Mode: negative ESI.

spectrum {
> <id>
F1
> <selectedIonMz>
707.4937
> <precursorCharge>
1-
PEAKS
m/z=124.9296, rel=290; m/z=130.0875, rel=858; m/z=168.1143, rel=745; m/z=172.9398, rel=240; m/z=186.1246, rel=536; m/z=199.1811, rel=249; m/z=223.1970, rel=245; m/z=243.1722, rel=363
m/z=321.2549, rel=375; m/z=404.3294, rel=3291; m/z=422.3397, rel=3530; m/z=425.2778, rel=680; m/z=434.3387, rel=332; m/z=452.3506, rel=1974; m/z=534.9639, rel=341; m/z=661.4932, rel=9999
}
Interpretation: Formula candidates: C38H67N4O8-, score 0.11; C36H72N2O9P-, score 0.10. RT 2.9 min. CE 35.

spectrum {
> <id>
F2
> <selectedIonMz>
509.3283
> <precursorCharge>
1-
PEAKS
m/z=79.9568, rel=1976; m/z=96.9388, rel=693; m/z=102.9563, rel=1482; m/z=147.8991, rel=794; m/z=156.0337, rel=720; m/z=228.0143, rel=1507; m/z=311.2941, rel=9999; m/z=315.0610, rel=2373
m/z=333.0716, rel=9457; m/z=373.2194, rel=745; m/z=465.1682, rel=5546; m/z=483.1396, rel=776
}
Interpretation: Ion formula C30H46NaO5-; adduct and structure open. This ion alone may not settle the call. Much of the strong signal is not assigned to this ion. RT 2.9 min. CE 35.

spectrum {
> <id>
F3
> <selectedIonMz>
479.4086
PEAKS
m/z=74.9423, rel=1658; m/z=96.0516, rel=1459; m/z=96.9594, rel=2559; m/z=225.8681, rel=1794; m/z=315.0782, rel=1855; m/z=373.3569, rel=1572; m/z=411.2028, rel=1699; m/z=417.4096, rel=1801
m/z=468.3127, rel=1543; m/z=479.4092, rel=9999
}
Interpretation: Best ion formula, uncertain: C30H55O4-. A better scan would help confirm this. The spectrum may be mixed. RT 2.9 min. CE 35.

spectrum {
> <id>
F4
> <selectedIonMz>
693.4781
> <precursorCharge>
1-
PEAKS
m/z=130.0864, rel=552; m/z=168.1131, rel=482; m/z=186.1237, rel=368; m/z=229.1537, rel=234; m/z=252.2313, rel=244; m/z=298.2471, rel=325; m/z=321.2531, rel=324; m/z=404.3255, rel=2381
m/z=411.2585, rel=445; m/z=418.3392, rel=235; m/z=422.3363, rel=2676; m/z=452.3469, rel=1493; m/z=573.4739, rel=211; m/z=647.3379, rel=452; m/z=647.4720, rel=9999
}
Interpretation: Precursor loses CH2O2 to 647.4720. Formula candidates: C37H65N4O8-, score 0.10. RT 2.9 min. CE 35.

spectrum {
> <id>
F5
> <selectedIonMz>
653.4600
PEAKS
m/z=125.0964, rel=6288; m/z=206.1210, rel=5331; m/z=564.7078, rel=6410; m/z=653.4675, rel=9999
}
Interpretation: Ion formula C37H65O9-; adduct and structure open. A better scan would help confirm this. RT 2.9 min. CE 35.

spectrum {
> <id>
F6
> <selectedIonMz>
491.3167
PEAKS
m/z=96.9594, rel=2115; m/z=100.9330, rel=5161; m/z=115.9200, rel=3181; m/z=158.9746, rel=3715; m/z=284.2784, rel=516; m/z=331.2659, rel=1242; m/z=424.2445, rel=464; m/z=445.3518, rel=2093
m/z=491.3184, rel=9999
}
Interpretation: Best ion formula, uncertain: C29H47O4S-. This ion alone may not settle the call. The spectrum may be mixed. RT 3.0 min. CE 35.

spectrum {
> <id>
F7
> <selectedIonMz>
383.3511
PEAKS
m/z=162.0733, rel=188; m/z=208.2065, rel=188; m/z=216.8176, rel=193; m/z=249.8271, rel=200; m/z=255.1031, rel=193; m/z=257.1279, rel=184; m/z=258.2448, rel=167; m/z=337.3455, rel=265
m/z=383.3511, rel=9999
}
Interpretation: Precursor loses CH2O2 to 337.3455. Ion formula C24H47O3-; adduct and structure open. A better scan would help confirm this. RT 2.9 min. CE 35.

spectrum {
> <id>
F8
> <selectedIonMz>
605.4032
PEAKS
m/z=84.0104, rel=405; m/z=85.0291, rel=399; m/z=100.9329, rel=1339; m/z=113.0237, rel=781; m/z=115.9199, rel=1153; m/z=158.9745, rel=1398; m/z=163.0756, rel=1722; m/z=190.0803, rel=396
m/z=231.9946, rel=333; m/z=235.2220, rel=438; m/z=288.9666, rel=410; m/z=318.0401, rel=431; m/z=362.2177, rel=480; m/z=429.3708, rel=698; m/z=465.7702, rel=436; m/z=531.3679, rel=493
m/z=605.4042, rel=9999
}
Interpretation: Precursor loses C6H8O6 to 429.3708. Best ion formula, uncertain: C35H57O8-. A better scan would help confirm this. RT 2.9 min. CE 35.

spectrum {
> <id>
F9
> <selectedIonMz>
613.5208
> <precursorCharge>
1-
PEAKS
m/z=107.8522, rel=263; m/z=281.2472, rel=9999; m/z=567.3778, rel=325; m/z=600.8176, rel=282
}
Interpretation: Best ion formula, uncertain: C40H69O4-. Estimated probability 0.85. RT 2.9 min. CE 35.

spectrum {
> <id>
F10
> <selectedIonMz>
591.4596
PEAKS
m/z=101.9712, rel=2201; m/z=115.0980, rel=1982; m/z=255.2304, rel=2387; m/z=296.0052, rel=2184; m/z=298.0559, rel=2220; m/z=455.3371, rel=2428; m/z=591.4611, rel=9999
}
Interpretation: Best ion formula, uncertain: C36H63O6-. A better scan would help confirm this. RT 2.9 min. CE 35.

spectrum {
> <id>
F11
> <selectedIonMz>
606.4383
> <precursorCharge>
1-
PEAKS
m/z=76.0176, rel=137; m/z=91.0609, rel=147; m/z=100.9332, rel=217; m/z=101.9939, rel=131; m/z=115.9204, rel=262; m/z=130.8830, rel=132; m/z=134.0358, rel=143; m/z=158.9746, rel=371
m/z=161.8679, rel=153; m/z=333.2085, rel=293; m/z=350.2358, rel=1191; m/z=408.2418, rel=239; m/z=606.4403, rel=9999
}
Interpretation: Formula candidates: C32H64NO7S-, score 0.16. RT 3.0 min. CE 35.

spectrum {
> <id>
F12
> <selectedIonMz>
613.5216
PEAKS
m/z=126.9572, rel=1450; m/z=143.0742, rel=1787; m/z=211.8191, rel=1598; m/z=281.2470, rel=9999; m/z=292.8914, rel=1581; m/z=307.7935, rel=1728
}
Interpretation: Best ion formula, uncertain: C40H69O4-. A better scan would help confirm this. Estimated probability 0.77. RT 3.0 min. CE 35.

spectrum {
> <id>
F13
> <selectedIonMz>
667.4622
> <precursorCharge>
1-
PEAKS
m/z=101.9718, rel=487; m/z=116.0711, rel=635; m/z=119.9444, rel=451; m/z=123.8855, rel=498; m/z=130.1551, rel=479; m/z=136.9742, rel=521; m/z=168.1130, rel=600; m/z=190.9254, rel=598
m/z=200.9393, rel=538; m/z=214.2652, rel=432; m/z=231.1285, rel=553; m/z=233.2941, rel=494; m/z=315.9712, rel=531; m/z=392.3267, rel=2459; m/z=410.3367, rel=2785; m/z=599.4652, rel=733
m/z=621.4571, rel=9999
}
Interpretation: Precursor loses CH2O2 to 621.4571. Best ion formula, uncertain: C35H63N4O8-. A better scan would help confirm this. Estimated probability 0.79. RT 2.9 min. CE 35.

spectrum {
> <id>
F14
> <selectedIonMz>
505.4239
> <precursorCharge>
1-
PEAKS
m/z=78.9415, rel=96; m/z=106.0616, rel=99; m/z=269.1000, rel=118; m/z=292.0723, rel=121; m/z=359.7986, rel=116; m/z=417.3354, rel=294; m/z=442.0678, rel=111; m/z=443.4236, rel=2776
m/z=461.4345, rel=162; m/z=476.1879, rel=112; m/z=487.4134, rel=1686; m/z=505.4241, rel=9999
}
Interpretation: Precursor loses H2O to 487.4134. Tentatively the lipid FA 32:3;O2 (C32H58O4, [M-H]-). Estimated probability 0.51. RT 3.0 min. CE 35.

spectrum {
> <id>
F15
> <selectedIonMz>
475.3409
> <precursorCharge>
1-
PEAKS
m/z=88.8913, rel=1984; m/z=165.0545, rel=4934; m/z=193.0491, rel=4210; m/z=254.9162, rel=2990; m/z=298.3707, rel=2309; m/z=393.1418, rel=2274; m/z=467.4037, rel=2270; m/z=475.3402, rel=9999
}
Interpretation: Best ion formula, uncertain: C29H47O5-. A better scan would help confirm this. RT 3.0 min. CE 35.

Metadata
Sample origin: Homo sapiens
Instrument: Obitrap ID-X Tribrid
Run details: clinical group: deceased body donor; method: HILIC, negative ESI, metabolomics; material: tibial bone; decomposition stage: Skeletonised; time: 219 days post-mortem
Dataset: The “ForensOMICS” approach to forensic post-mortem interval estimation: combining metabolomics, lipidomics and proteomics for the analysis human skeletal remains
